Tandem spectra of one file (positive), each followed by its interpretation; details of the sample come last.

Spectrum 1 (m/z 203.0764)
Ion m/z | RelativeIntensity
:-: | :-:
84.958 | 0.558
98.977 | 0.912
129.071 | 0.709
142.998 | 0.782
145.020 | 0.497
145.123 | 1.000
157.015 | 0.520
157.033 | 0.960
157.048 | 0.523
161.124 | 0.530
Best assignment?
No formula scored well. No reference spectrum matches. tR 0.1 min.

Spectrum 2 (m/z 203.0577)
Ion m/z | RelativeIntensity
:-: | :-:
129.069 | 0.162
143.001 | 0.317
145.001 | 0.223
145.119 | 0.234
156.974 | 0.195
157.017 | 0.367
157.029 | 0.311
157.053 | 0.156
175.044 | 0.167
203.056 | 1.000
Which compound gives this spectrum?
Precursor loses CH2O2 to 157.053, C2H6O to 157.017. No formula scored well. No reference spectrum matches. tR 0.1 min.

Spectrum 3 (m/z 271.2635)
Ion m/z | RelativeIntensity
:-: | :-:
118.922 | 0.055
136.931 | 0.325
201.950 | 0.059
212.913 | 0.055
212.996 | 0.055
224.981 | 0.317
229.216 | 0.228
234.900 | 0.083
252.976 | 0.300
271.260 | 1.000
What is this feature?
Precursor loses C3H6 to 229.216. No formula scored well. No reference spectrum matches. tR 0.2 min.

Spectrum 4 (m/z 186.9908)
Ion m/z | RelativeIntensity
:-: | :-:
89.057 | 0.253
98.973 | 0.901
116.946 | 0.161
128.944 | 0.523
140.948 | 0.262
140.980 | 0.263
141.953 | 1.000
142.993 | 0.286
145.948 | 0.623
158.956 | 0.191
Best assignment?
Precursor loses C2H6O to 140.948. No formula scored well. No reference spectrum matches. tR 0.2 min.

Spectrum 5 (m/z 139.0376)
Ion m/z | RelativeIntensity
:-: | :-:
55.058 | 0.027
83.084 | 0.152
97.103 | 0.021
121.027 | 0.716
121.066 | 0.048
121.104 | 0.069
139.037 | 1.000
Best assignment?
Precursor loses H2O to 121.027. Candidate ion formulas, none certain: C7H7O3+ (43% of fragment height). Top candidate: [M+H]+ of C7H6O3. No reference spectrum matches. tR 0.1 min.

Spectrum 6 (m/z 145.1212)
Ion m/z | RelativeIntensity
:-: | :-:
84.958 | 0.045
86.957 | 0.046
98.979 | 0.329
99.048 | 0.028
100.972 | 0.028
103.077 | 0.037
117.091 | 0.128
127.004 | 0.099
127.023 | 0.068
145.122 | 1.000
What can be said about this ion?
Precursor loses C2H4 to 117.091. No formula scored well. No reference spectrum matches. tR 0.1 min.

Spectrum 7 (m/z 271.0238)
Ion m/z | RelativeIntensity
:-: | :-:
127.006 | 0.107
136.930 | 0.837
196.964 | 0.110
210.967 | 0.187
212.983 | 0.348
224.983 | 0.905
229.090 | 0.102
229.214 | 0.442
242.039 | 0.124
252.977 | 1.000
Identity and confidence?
Precursor loses C2H6O to 224.983. No formula scored well. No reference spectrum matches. tR 0.1 min.

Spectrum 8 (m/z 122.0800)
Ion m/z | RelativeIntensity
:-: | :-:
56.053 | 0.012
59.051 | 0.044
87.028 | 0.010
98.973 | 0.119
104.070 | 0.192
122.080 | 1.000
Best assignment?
Precursor loses H2O to 104.070. Tentative composition C4H12NO3+. Estimated probability 0.75. tR 0.1 min.

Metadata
MS platform: TripleTOF 5600
Study design: Aspergillus sydowii was grown at optimal (1 M) and saturated (5.13 M) NaCl to study the metabolome under hypersaline stress. Culture supernatants were compared with their matching salt media controls without the fungus.
Method: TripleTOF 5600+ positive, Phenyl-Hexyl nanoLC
Run type: blank
Title: Untargeted Metabolomics of cell-free extracts from Aspergillus sydowii grown under low- and high-salt conditions
Keywords: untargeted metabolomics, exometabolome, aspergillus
